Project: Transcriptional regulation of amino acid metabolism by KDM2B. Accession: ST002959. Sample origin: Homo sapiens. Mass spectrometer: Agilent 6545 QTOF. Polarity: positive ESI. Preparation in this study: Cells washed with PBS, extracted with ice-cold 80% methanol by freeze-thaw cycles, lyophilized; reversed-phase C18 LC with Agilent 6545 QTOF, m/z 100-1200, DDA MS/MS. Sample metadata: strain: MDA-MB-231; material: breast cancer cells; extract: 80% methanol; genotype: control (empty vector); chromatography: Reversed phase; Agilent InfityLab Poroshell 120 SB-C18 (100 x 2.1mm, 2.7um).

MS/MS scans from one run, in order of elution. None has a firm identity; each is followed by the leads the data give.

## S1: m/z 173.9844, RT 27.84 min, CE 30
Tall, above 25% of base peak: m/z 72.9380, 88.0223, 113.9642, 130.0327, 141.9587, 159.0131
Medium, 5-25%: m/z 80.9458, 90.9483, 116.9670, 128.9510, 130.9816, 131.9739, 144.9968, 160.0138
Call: Reads as inorganic or metal-containing ion. Estimated probability 0.80.

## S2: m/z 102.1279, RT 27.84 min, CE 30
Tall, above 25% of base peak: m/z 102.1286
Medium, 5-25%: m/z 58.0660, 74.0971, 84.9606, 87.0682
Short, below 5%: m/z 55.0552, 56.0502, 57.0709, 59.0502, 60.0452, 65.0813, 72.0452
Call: Tentative composition C6H16N+.

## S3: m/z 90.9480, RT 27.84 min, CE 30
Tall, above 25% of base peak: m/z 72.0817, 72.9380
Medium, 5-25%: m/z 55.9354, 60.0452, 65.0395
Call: Mass differences fit H2O to 72.9380. No confident formula. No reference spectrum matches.

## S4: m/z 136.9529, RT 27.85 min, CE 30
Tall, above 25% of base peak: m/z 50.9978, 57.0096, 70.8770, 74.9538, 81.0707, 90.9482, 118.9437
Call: Reads as inorganic or metal-containing ion. Estimated probability 0.80.

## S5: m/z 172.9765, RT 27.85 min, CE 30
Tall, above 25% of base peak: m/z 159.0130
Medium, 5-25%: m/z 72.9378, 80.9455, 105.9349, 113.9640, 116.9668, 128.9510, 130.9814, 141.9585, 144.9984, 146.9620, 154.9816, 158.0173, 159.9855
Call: Reads as inorganic or metal-containing ion. Estimated probability 0.80.

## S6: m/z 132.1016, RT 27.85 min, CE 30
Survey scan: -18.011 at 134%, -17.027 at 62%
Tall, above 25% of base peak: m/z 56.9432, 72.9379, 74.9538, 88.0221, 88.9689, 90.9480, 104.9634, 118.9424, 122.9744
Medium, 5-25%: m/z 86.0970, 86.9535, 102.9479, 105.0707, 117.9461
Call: The ion is C6H14NO2+. Some main peaks are unassigned, so the spectrum may be mixed.

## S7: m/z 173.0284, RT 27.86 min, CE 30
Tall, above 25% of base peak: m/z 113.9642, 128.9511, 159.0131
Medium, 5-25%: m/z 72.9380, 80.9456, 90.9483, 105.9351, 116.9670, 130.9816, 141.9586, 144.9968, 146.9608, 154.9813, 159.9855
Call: Reads as inorganic or metal-containing ion. Estimated probability 0.80.

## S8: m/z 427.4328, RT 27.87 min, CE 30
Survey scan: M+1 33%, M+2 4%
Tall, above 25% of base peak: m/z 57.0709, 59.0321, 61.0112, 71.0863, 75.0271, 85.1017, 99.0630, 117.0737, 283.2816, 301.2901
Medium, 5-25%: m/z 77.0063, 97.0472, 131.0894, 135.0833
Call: Small ions: 85.1017 C6H13+, 71.0863 C5H11+. No confident formula. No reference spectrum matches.
